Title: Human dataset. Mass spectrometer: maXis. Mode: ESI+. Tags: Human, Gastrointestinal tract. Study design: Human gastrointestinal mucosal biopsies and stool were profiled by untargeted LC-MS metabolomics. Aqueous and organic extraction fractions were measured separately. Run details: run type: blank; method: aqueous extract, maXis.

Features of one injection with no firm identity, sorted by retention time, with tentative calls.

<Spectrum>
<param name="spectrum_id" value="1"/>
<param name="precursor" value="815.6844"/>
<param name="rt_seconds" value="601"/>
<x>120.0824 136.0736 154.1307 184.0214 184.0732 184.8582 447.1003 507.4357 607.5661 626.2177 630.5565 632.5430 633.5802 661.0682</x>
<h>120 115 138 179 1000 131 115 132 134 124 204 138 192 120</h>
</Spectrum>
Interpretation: No confident match or formula.

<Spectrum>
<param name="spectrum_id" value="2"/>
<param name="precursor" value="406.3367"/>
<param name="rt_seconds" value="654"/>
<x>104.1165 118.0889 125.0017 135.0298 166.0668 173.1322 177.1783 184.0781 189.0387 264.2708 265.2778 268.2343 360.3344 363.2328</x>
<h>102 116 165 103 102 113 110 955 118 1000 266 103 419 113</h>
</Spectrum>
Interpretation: By mass alone: 173.1322 C13H17+.

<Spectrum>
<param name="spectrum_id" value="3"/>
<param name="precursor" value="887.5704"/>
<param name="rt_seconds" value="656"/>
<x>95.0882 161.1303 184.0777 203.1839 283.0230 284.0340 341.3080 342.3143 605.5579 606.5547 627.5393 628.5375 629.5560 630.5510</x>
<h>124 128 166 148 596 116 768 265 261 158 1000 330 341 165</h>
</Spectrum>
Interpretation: No confident match or formula.

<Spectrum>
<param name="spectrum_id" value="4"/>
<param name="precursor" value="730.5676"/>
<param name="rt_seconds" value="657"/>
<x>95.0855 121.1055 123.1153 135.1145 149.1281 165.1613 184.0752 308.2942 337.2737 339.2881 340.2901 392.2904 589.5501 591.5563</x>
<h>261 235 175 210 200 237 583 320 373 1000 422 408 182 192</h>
<label>"C7H11+" "" "C9H15+" "" "" "" "C12H10NO+" "C20H38NO+" "C21H37O3+" "C21H39O3+" "" "" "C39H73O3+ (loss of C2H8NO4P)" ""</label>
</Spectrum>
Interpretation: Best ion formula, uncertain: C41H81NO7P+. Likely class: Glycerophospholipids.

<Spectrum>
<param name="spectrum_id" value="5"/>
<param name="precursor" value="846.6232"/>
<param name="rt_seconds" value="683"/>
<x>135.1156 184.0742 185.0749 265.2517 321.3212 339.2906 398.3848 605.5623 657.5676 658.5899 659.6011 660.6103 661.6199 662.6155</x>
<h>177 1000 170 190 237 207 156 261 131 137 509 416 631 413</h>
<label>"C10H15+" "" "" "C18H33O+" "" "" "" "" "" "C39H81NO4P+ (loss of C7H8O6)" "C43H79O4+ (loss of C3H10NO6P)" "C39H82NO6+ (loss of C7H7O4P)" "C40H86O4P+ (loss of C6H3NO6)" "C39H85NO4P+ (loss of C7H4O6)"</label>
</Spectrum>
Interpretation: C46H89NO10P+; most likely C46H88NO10P as [M+H]+. No structure assigned.

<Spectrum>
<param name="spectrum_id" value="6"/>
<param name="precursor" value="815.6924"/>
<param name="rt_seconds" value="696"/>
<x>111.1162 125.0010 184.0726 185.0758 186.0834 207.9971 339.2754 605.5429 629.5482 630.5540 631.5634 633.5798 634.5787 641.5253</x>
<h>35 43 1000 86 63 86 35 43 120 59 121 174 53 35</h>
<label>"" "" "C5H15NO4P+" "" "" "" "" "" "" "" "" "" "" ""</label>
</Spectrum>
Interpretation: C47H96N2O6P+; most likely C47H95N2O6P as [M+H]+. No structure assigned.

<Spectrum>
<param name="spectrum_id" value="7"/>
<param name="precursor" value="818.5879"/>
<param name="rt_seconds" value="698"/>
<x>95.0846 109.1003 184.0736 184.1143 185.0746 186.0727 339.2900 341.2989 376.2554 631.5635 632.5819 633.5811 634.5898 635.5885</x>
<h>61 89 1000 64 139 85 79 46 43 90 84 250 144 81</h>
<label>"C7H11+" "C8H13+" "C5H15NO4P+" "" "" "" "C21H39O3+" "" "" "C41H75O4+ (loss of C3H10NO6P)" "C37H78NO6+ (loss of C7H7O4P)" "C41H77O4+ (loss of C3H8NO6P)" "C37H81NO4P+ (loss of C7H4O6)" ""</label>
</Spectrum>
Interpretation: C44H85NO10P+; most likely C44H84NO10P as [M+H]+. No structure assigned. Likely class: Glycerophospholipids.

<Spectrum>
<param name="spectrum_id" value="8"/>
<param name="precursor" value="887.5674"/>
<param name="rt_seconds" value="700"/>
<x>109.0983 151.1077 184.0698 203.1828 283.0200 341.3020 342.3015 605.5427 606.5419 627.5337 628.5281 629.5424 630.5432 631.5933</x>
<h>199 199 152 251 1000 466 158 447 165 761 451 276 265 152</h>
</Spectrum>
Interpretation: No confident match or formula.

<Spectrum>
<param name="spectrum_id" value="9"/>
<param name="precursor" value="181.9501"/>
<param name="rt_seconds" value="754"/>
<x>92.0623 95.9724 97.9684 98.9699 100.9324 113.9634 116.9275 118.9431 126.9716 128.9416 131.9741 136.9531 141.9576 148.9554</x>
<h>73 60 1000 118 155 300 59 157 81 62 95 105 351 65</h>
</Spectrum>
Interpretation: Likely inorganic or metal-containing ion.

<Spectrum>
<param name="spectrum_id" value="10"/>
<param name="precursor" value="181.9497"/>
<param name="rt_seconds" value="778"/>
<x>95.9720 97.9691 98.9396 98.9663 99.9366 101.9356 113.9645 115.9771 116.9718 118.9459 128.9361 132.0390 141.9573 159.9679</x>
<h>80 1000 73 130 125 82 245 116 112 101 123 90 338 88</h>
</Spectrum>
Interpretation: Likely inorganic or metal-containing ion.

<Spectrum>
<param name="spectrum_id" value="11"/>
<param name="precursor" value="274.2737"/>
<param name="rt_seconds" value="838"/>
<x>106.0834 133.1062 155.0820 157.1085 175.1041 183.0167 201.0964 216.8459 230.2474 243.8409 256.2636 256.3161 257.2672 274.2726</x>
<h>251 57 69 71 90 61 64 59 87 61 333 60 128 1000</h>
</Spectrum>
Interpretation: Composition C16H36NO2+; not identified further.

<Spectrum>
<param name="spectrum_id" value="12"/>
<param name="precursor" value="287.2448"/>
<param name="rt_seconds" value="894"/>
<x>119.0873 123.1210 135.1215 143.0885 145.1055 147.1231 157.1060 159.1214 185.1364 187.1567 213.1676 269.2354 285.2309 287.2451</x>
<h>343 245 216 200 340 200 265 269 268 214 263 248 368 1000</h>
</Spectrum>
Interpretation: Best ion formula, uncertain: C14H31N4O2+. The call may need more than this one scan. Some main peaks are unassigned, so the spectrum may be mixed.

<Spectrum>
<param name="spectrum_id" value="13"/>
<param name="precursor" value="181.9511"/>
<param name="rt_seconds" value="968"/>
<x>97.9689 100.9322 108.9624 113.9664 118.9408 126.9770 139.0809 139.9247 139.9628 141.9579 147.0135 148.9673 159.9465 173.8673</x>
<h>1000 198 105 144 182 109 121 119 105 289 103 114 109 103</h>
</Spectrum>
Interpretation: Likely inorganic or metal-containing ion. A better scan would help confirm this.

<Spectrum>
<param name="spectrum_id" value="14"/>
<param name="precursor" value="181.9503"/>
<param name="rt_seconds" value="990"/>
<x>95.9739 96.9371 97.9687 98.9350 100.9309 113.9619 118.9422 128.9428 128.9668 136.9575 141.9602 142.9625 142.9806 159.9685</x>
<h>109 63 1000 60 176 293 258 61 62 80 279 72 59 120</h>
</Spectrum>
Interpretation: Likely inorganic or metal-containing ion.

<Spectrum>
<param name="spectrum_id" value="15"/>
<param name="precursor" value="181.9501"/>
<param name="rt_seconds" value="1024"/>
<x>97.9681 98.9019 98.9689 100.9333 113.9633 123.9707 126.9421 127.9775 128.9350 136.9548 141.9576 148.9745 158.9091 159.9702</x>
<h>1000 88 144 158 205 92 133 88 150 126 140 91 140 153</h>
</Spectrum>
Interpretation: Likely inorganic or metal-containing ion. A better scan would help confirm this.

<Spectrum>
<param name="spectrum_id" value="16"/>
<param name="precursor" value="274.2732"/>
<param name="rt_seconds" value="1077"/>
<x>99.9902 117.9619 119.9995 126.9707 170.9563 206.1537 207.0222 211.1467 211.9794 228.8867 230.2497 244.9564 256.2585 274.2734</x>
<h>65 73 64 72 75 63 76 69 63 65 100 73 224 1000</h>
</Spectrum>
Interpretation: Best ion formula, uncertain: C16H36NO2+.

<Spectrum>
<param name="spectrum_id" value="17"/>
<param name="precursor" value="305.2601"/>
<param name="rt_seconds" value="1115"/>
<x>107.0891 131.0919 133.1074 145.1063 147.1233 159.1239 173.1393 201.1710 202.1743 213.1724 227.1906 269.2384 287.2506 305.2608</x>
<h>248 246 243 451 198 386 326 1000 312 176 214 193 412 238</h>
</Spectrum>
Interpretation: Losses from the precursor: H2O to 287.2506, 2 H2O to 269.2384.

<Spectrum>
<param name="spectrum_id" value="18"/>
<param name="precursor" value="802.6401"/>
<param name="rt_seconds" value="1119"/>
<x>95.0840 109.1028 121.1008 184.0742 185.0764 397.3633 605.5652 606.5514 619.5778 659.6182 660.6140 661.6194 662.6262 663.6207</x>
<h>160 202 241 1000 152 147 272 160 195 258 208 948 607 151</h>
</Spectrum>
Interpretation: Losses from the precursor: C2H8NO4P to 661.6194. By mass alone: 121.1008 C9H13+.

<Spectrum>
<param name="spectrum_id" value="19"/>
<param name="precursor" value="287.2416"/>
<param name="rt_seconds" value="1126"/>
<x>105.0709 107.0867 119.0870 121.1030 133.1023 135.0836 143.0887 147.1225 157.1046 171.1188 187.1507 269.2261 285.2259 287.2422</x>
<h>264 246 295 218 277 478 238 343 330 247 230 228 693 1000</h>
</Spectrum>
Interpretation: By mass alone: 147.1225 C5H15N4O+.

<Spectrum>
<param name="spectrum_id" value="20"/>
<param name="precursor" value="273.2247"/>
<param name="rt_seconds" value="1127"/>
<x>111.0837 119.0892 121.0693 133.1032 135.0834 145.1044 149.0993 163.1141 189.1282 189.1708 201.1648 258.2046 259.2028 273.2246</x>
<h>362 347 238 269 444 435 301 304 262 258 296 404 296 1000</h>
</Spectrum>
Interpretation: No confident match or formula.

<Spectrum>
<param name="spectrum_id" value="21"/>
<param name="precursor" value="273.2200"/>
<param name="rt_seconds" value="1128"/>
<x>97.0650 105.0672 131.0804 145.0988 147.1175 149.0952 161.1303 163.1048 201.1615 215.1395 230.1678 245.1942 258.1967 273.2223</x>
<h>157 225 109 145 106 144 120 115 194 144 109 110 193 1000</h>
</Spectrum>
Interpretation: Best ion formula, uncertain: C19H29O+.

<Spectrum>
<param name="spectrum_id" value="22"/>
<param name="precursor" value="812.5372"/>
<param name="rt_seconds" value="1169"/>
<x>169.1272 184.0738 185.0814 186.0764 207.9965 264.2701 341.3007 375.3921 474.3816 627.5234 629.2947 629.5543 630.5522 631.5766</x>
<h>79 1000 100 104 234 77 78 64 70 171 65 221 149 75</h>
<label>"" "" "C9H13O4+" "" "" "C18H34N+" "" "" "" "" "" "" "" ""</label>
</Spectrum>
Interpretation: C44H79NO10P+; most likely C44H78NO10P as [M+H]+. No structure assigned. Likely class: Glycerophospholipids.
